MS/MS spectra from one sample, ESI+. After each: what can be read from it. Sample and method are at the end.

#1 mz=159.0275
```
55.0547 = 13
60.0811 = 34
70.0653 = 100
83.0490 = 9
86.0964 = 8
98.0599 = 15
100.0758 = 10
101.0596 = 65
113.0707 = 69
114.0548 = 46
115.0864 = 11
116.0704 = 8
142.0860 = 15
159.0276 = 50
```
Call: Best ion formula, uncertain: C5H4N4NaO+. May be an in-source fragment. Some main peaks are unassigned, so the spectrum may be mixed. Retention time: 0.4 min.

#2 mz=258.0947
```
70.0651 = 5 [C4H8N+]
84.0442 = 2 [C4H6NO+]
84.0808 = 10 [C5H10N+]
86.0962 = 2 [C5H12N+]
96.0442 = 14 [C5H6NO+]
104.1068 = 29 [C5H14NO+]
116.0701 = 2 [C5H10NO2+]
130.0854 = 3 [C6H12NO2+]
138.0542 = 2 [C7H8NO2+]
140.0683 = 2 [C5H11NNaO2+]
166.0971 = 4
185.1064 = 3
240.0859 = 5
258.0945 = 100 [C9H17NNaO6+ (precursor)]
```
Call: Best ion formula, uncertain: C9H17NNaO6+. Another ion of the same compound would help confirm this. Confidence 0.64. Retention time: 0.4 min.

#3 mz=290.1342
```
70.0654 = 10 [C4H8N+]
81.0335 = 3
84.0808 = 18 [C5H10N+]
87.0439 = 4 [C4H7O2+]
116.0701 = 4 [C5H10NO2+]
130.0859 = 4 [C6H12NO2+]
144.0653 = 4 [C6H10NO3+]
146.0922 = 16 [C5H12N3O2+]
159.0275 = 77 [C4H5N3O4+•]
174.0389 = 15 [C6H8NO5+]
175.0015 = 3
200.1023 = 10 [C8H14N3O3+]
272.1207 = 11
290.1334 = 100 [C11H20N3O6+ (precursor)]
```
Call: Best ion formula, uncertain: C11H20N3O6+. This scan alone may not settle the call. Confidence 0.87. Retention time: 0.4 min.

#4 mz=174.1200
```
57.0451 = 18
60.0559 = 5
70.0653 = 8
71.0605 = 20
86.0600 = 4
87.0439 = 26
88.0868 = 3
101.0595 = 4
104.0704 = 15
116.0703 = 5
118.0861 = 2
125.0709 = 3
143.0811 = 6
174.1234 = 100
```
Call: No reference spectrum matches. No confident formula. Retention time: 0.4 min.

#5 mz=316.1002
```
70.0653 = 51 [C4H8N+]
72.0813 = 9 [C4H10N+]
84.0807 = 49 [C5H10N+]
86.0963 = 12 [C5H12N+]
101.0594 = 9 [C5H9O2+]
114.0663 = 10
121.0287 = 10 [C7H5O2+]
122.0596 = 8 [C7H8NO+]
128.0703 = 13 [C6H10NO2+]
151.0389 = 10 [C8H7O3+]
179.0337 = 15 [C9H7O4+]
226.0685 = 24 [C8H13NNaO5+]
244.0782 = 25 [C8H15NNaO6+]
316.0998 = 100 [C11H19NNaO8+ (precursor)]
```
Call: Likely N-Acetylmuramic Acid, CC(=O)NC1C(O)OC(CO)C(O)C1OC(C)C(=O)O (C11H19NO8, [M+Na]+). Likely class: Organooxygen compounds. Confidence 0.75. Retention time: 0.4 min.
Chance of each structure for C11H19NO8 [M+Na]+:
N-Acetylmuramic Acid, CC(=O)NC1C(O)OC(CO)C(O)C1OC(C)C(=O)O: 0.86
something else: 0.14

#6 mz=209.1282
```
55.0546 = 39 [C4H7+]
83.0491 = 18 [C5H7O+]
84.0805 = 10 [C5H10N+]
87.0441 = 14 [C4H7O2+]
101.0595 = 81 [C5H9O2+]
109.0758 = 89 [C6H9N2+]
110.0600 = 18 [C6H8NO+]
114.0910 = 11 [C6H12NO+]
123.0912 = 9 [C7H11N2+]
136.0751 = 8 [C8H10NO+]
150.0544 = 7 [C8H8NO2+]
164.0703 = 8 [C9H10NO2+]
192.0647 = 11
209.1279 = 100 [C11H17N2O2+ (precursor)]
```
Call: Best ion formula, uncertain: C11H17N2O2+. Confidence 0.84. Retention time: 0.4 min.

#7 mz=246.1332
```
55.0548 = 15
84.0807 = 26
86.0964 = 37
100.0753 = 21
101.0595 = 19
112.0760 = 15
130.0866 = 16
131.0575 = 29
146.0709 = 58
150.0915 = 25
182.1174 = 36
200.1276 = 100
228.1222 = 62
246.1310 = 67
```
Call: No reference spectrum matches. No confident formula. Neutral losses: H2O to 228.1222, CH2O2 to 200.1276, CH2O2 + H2O to 182.1174, C6H10O5 to 84.0807. Small ions: 146.0709 C8H8N3+, 130.0866 C6H12NO2+, 112.0760 C6H10NO+, 101.0595 C5H9O2+, 100.0753 C5H10NO+, 86.0964 C5H12N+, 84.0807 C5H10N+, 55.0548 C4H7+. Commonly read as 86.0964 (leucine or isoleucine immonium), 84.0807 (lysine or pipecolate immonium), though other structures fit. Retention time: 0.4 min.

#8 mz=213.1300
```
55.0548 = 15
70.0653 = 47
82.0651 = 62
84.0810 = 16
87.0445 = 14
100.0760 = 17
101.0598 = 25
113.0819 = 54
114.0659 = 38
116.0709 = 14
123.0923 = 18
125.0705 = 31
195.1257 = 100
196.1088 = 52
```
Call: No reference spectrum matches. No confident formula. Small ions: 55.0548 C4H7+. Retention time: 0.4 min.

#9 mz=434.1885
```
70.0653 = 9 [C4H8N+]
72.0809 = 21 [C4H10N+]
84.0808 = 5 [C5H10N+]
112.0391 = 5 [C5H6NO2+]
127.0864 = 17 [C6H11N2O+]
169.0969 = 37 [C8H13N2O2+]
201.0688 = 23
235.0566 = 5
240.1698 = 5 [C12H22N3O2+]
272.1432 = 5 [C12H22N3O2S+]
306.1281 = 5
323.1559 = 11 [C12H27N4O2S2+]
416.1772 = 8 [C17H30N5O3S2+]
434.1885 = 100 [C17H32N5O4S2+ (precursor)]
```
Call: Ion C17H32N5O4S2+, likely [M+H]+ of C17H31N5O4S2; structure open. Confidence 0.87. Retention time: 0.4 min.

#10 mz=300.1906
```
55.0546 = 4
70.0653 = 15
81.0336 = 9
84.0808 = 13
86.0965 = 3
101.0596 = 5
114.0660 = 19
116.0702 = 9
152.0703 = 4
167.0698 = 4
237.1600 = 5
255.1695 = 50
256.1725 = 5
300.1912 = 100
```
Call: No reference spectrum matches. Candidate ion formulas, none certain: C14H26N3O4+ (score 0.32, explains 89%). Neutral losses: CH3NO to 255.1695. Small ions: 152.0703 C8H10NO2+, 116.0702 C5H10NO2+, 114.0660 C4H8N3O+, 101.0596 C5H9O2+, 86.0965 C5H12N+, 84.0808 C5H10N+, 81.0336 C5H5O+, 70.0653 C4H8N+, 55.0546 C4H7+. Commonly read as 84.0808 (lysine or pipecolate immonium), 70.0653 (proline immonium), though other structures fit. Retention time: 0.4 min.

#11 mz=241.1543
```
70.0651 = 7 [C4H8N+]
72.0807 = 4 [C4H10N+]
82.0649 = 4 [C5H8N+]
84.0808 = 11 [C5H10N+]
96.0441 = 3 [C5H6NO+]
101.0594 = 9 [C5H9O2+]
114.0658 = 3
124.0386 = 3 [C6H6NO2+]
126.0546 = 8 [C6H8NO2+]
140.0699 = 4 [C7H10NO2+]
152.0703 = 3 [C8H10NO2+]
223.1067 = 7
224.0896 = 22
241.1535 = 100 [C12H21N2O3+ (precursor)]
```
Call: Best ion formula, uncertain: C12H21N2O3+. This scan alone may not settle the call. Confidence 0.76. Retention time: 0.4 min.

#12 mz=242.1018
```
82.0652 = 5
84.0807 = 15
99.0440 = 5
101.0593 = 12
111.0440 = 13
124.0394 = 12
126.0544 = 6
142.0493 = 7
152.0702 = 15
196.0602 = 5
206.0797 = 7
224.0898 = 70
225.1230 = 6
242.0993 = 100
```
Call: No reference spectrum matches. No confident formula. Small ions: 152.0702 C8H10NO2+, 142.0493 C6H8NO3+, 124.0394 C6H6NO2+, 111.0440 C6H7O2+, 101.0593 C5H9O2+, 99.0440 C5H7O2+, 84.0807 C5H10N+, 82.0652 C5H8N+. Commonly read as 84.0807 (lysine or pipecolate immonium), though other structures fit. Retention time: 0.4 min.

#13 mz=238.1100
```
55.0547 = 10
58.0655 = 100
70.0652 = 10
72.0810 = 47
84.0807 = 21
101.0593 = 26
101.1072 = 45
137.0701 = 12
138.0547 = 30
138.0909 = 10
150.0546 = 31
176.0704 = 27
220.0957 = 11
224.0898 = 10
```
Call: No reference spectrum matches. Candidate ion formulas, none certain: C12H17ClN3+ (score 0.23, explains 47%). Small ions: 101.0593 C5H9O2+, 84.0807 C5H10N+, 72.0810 C4H10N+, 70.0652 C4H8N+, 58.0655 C3H8N+, 55.0547 C4H7+. Commonly read as 84.0807 (lysine or pipecolate immonium), though other structures fit. Retention time: 0.4 min.

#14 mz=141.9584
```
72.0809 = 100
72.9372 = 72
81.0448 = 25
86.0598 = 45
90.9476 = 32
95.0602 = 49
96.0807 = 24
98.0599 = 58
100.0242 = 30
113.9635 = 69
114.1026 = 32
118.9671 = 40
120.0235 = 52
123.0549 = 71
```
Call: Probably not a sample metabolite as such: iron adduct ion, FeC3H4NO2+. This scan alone may not settle the call. Confidence 0.94. Retention time: 0.4 min.

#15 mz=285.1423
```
70.0654 = 7 [C4H8N+]
84.0809 = 22 [C5H10N+]
101.0595 = 20 [C5H9O2+]
130.0861 = 6 [C6H12NO2+]
142.0855 = 5 [C7H12NO2+]
180.1124 = 8
181.0974 = 5 [C9H13N2O2+]
185.0921 = 8 [C8H13N2O3+]
222.1119 = 5
225.1228 = 9 [C11H17N2O3+]
255.1344 = 7
261.9811 = 5
267.1359 = 18
285.1427 = 100 [C11H22N2NaO5+ (precursor)]
```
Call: Best ion formula, uncertain: C11H22N2NaO5+. Another ion of the same compound would help confirm this. Confidence 0.77. Retention time: 0.4 min.

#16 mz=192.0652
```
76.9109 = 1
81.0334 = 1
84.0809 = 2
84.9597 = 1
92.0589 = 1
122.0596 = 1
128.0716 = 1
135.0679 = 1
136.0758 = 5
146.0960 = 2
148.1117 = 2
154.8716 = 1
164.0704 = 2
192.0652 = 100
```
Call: The ion is C10H10NO3+. Retention time: 0.4 min.

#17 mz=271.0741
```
55.0545 = 4 [C4H7+]
70.0653 = 16 [C4H8N+]
84.0807 = 5 [C5H10N+]
116.0702 = 5 [C5H10NO2+]
134.0599 = 13 [C8H8NO+]
150.0548 = 16 [C8H8NO2+]
152.0703 = 100 [C8H10NO2+]
166.0980 = 5
175.0871 = 6 [C10H11N2O+]
176.0946 = 21 [C10H12N2O+•]
219.0759 = 12 [C11H11N2O3+]
227.0848 = 11 [C10H15N2O2S+]
237.0863 = 5 [C11H13N2O4+]
271.0746 = 45 [C11H15N2O4S+ (precursor)]
```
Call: Best ion formula, uncertain: C11H15N2O4S+. Confidence 0.72. Retention time: 0.4 min.
Chance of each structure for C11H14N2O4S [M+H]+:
Cc1ncc(CO)c(C2NC(C(=O)O)CS2)c1O: 0.33
something else: 0.67

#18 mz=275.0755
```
70.0652 = 9 [C4H8N+]
72.0808 = 18 [C4H10N+]
84.0807 = 21 [C5H10N+]
98.0963 = 10
112.0754 = 23 [C6H10NO+]
112.9994 = 10
114.0912 = 9
116.1069 = 40
133.1333 = 12
138.0548 = 10 [C7H8NO2+]
140.0706 = 33 [C7H10NO2+]
159.0274 = 100 [C5H4N4NaO+]
163.0387 = 21
193.0493 = 10
```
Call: Tentatively Deoxyinosine, O=c1[nH]cnc2c1ncn2C1CC(O)C(CO)O1 (C10H12N4O4, [M+Na]+). Confidence 0.58. Retention time: 0.4 min.
Chance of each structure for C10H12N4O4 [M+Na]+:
Deoxyinosine, O=c1[nH]cnc2c1ncn2C1CC(O)C(CO)O1: 0.58
something else: 0.42

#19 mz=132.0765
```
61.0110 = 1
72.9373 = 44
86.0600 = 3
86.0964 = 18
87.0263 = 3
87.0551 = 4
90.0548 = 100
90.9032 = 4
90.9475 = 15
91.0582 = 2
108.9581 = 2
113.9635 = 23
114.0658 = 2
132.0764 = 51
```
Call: Likely Creatine, CN(CC(=O)O)C(=N)N (C4H9N3O2, [M+H]+). Retention time: 0.5 min.

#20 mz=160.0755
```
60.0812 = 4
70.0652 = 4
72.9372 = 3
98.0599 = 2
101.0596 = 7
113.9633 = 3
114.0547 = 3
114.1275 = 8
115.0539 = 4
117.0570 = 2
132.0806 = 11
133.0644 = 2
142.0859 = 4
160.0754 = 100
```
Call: Ion C10H10NO+, likely [M+H]+ of C10H9NO; structure open. Retention time: 0.5 min.

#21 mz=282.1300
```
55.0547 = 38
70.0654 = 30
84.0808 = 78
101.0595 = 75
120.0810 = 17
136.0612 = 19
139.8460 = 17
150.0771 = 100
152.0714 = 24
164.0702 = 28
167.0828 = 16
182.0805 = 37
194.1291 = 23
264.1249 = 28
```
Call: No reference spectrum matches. No confident formula. Small ions: 150.0771 C6H8N5+, 120.0810 C8H10N+, 101.0595 C5H9O2+, 84.0808 C5H10N+, 70.0654 C4H8N+, 55.0547 C4H7+. Commonly read as 120.0810 (phenylalanine immonium), 84.0808 (lysine or pipecolate immonium), 70.0654 (proline immonium), though other structures fit. Retention time: 0.5 min.

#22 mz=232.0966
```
84.0810 = 6 [C5H10N+]
91.0541 = 11 [C7H7+]
96.0442 = 63 [C5H6NO+]
101.0595 = 2
114.0660 = 57
115.0699 = 5
118.0862 = 3
119.0490 = 8 [C8H7O+]
126.0912 = 3
128.1071 = 6
137.0594 = 100 [C8H9O2+]
138.0634 = 4
189.1242 = 2
232.0965 = 32 [C13H14NO3+ (precursor)]
```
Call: Best ion formula, uncertain: C13H14NO3+. Confidence 0.58. Retention time: 0.5 min.
Chance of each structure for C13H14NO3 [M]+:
Oc1ccc[n+](CCc2ccc(O)c(O)c2)c1 (in silico): 0.18
something else: 0.82

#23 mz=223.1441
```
55.0546 = 27 [C4H7+]
56.9652 = 15
83.0492 = 15 [C5H7O+]
101.0595 = 57 [C5H9O2+]
123.0914 = 68 [C7H11N2+]
124.0393 = 8 [C6H6NO2+]
134.0600 = 6 [C8H8NO+]
150.0910 = 33 [C9H12NO+]
165.0546 = 5
165.1020 = 4 [C9H13N2O+]
178.0862 = 13 [C10H12NO2+]
205.0961 = 16
206.0811 = 7
223.1429 = 100 [C12H19N2O2+ (precursor)]
```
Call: The ion is C12H19N2O2+. This scan alone may not settle the call. Confidence 0.91. Retention time: 0.5 min.

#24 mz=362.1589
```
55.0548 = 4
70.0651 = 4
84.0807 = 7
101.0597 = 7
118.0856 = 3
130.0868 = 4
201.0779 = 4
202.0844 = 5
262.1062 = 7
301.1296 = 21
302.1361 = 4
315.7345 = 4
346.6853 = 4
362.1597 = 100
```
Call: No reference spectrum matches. Candidate ion formulas, none certain: C19H24NO6+ (score 0.87, explains 68%). If C19H24NO6+: assigned ions: 262.1062 C14H16NO4+, 101.0597 C5H9O2+, 55.0548 C4H7+. Retention time: 0.5 min.

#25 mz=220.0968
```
60.0447 = 3 [C2H6NO+]
72.0809 = 2 [C4H10N+]
84.0805 = 5 [C5H10N+]
86.0962 = 3
108.0440 = 4 [C6H6NO+]
174.0908 = 20 [C11H12NO+]
174.1129 = 2
176.0694 = 2 [C10H10NO2+]
202.0844 = 17
220.0961 = 100 [C12H14NO3+ (precursor)]
```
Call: Best ion formula, uncertain: C12H14NO3+. Confidence 0.81. Retention time: 0.5 min.

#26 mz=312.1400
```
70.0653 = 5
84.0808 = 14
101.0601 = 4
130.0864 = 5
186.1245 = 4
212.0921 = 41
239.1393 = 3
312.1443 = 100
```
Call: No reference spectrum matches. No confident formula. Small ions: 130.0864 C6H12NO2+, 101.0601 C5H9O2+, 84.0808 C5H10N+, 70.0653 C4H8N+. Commonly read as 84.0808 (lysine or pipecolate immonium), though other structures fit. Retention time: 0.5 min.

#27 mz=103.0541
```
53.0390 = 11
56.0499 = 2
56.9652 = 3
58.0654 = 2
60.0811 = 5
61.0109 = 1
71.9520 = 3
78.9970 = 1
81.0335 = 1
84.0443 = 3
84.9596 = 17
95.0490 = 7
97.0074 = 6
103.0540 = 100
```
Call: The ion is C8H7+. This scan alone may not settle the call. Retention time: 0.5 min.

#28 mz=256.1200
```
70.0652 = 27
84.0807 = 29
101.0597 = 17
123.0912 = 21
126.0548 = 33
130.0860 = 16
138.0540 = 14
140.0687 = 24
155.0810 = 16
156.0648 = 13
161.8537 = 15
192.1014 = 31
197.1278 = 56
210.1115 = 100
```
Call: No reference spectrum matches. No confident formula. Small ions: 123.0912 C7H11N2+, 84.0807 C5H10N+, 70.0652 C4H8N+. Commonly read as 84.0807 (lysine or pipecolate immonium), 70.0652 (proline immonium), though other structures fit. Retention time: 0.5 min.

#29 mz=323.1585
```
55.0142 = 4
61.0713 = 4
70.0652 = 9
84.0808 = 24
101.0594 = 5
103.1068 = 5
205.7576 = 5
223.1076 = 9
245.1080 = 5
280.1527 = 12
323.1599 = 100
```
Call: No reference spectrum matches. Candidate ion formulas, none certain: C16H23N2O5+ (score 0.18, explains 61%). Neutral losses: HNCO to 280.1527. Small ions: 101.0594 C5H9O2+, 84.0808 C5H10N+, 70.0652 C4H8N+. Commonly read as 84.0808 (lysine or pipecolate immonium), 70.0652 (proline immonium), though other structures fit. Retention time: 0.5 min.

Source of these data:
Species: Rattus norvegicus
Acquired on: Q Exactive
Extract: 50% MeOH
Setting: site MI
Method: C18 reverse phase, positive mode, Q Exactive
Material: cecum
Data set: CMI - SEED - Cecum Metabolomics
Keywords: rat, cecum, SEED, CMI
